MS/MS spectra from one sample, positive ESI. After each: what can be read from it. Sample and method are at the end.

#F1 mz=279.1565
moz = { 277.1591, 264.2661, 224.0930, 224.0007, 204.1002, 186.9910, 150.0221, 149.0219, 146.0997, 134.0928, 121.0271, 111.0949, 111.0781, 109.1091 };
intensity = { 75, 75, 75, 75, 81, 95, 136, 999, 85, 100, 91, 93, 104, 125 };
ann = ["", "", "", "", "", "", "", "C8H5O3+ loss of C8H18O", "", "", "C7H5O2+ loss of C9H18O2", "", "", ""]
Best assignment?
Likely formula C16H22O4 ([M+H]+, ion C16H23O4+). Elutes at 9.2 min.
Structure candidates for C16H22O4 [M+H]+, most likely first: Dibutyl phthalate, CCCCOC(=O)c1ccccc1C(=O)OCCCC 25%; Diisobutyl phthalate, CC(C)COC(=O)c1ccccc1C(=O)OCC(C)C 4%; other 71%

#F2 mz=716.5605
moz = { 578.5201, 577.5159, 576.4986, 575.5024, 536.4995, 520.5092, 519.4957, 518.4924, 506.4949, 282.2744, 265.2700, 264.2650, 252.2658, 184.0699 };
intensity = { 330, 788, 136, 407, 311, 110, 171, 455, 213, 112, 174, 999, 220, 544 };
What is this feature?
Precursor loses C6H12O6 to 536.4995. Elutes at 10.0 min.

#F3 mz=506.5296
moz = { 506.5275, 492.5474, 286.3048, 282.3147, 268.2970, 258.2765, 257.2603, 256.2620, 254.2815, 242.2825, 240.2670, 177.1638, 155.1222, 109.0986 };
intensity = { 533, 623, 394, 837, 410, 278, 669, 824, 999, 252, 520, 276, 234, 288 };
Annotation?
Candidate ion formulas, none certain: C34H68NO+ (51% of fragment height). Elutes at 12.2 min.

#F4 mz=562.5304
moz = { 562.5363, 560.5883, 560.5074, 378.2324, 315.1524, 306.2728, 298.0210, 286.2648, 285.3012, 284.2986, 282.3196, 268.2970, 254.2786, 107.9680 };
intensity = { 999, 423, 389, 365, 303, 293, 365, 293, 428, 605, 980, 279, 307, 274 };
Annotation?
No confident match or formula. Elutes at 13.1 min.

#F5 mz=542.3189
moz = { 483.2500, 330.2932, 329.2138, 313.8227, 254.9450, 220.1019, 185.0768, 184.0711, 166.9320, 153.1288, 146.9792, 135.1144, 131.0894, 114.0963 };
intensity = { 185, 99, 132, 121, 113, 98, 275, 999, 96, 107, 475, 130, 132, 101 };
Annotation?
Ion formula probably C26H50NNaO7P+. This ion alone may not settle the call. Elutes at 6.5 min.

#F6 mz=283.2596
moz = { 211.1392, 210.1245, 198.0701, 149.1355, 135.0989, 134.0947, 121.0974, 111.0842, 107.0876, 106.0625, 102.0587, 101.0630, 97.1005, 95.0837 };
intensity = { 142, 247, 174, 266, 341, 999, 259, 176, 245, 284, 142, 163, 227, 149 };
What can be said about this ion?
Ion formula probably C18H35O2+. A better scan would help confirm this. Some main peaks are unassigned, so the spectrum may be mixed. Elutes at 8.4 min.

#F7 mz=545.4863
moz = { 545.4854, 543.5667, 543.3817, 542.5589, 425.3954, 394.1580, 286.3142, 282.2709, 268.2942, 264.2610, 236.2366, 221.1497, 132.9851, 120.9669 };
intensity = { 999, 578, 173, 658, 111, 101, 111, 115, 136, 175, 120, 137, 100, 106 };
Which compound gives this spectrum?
No annotation. Elutes at 12.7 min.

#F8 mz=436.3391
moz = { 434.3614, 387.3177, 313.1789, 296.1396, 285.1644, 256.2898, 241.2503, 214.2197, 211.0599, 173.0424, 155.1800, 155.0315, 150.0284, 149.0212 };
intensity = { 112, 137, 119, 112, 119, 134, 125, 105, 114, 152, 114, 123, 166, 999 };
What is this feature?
Ion formula probably C26H46NO4+. A better scan would help confirm this. Some main peaks are unassigned, so the spectrum may be mixed. Elutes at 9.3 min.

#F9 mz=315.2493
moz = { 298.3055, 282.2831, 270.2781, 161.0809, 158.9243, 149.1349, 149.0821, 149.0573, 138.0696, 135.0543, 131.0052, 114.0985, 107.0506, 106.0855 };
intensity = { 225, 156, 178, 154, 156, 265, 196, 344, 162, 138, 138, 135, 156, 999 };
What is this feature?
Ion formula probably C18H35O4+. The call may need more than this one scan. Some main peaks are unassigned, so the spectrum may be mixed. Elutes at 6.3 min.

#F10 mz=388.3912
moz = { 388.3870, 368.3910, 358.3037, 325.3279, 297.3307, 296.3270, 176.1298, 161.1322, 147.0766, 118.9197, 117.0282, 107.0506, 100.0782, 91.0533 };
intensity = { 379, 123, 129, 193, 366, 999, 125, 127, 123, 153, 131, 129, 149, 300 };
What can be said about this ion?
The ion is C27H50N+. Some main peaks are unassigned, so the spectrum may be mixed. Elutes at 8.4 min.

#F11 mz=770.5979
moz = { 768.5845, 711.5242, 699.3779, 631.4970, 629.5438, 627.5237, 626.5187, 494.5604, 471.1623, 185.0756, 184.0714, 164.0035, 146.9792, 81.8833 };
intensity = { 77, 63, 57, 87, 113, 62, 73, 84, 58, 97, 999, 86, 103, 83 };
ann = ["", "", "", "", "", "", "", "", "", "", "C5H15NO4P+", "", "", ""]
Identity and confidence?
Probably PC O-36:3, C44H84NO7P, as [M+H]+. Elutes at 9.0 min.

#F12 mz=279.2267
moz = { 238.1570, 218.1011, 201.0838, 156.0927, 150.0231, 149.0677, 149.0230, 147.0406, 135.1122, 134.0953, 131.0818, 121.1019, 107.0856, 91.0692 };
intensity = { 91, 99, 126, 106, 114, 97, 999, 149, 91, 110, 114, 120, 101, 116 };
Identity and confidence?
No confident match or formula. Elutes at 8.6 min.

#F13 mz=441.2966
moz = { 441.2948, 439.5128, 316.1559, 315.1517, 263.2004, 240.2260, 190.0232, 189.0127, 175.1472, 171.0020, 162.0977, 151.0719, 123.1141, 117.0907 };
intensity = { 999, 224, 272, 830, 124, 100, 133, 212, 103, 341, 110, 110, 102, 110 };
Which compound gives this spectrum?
Ion formula probably C26H42NaO4+. The call may need more than this one scan. Some main peaks are unassigned, so the spectrum may be mixed. Elutes at 9.7 min.

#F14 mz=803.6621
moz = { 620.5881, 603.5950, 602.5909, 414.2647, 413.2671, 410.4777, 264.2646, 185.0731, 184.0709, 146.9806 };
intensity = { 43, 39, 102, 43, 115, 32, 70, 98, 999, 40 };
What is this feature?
Ion formula probably C45H92N2O7P+. Elutes at 9.7 min.

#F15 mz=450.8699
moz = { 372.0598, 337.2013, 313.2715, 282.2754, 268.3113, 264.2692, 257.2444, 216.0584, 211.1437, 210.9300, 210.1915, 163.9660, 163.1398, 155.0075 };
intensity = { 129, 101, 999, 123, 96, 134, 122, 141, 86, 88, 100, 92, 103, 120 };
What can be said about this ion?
Unassigned. Elutes at 6.7 min.

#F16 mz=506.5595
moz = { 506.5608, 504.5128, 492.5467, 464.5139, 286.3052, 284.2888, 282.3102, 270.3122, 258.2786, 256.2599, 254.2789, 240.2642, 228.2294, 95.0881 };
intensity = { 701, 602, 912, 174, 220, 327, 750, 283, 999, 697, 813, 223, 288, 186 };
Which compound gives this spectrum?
Ion formula probably C35H72N+. A better scan would help confirm this. Some main peaks are unassigned, so the spectrum may be mixed. Elutes at 12.4 min.

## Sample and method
Species: Homo sapiens
Acquired on: maXis
Run details: material: cystic fibrosis sputum; clinical group: cystic fibrosis; dose: pH 7; treatment: culture in medium at set pH
Dataset: WinCF pH Experiment Dec 2015
Tags: Cystic Fibrosis
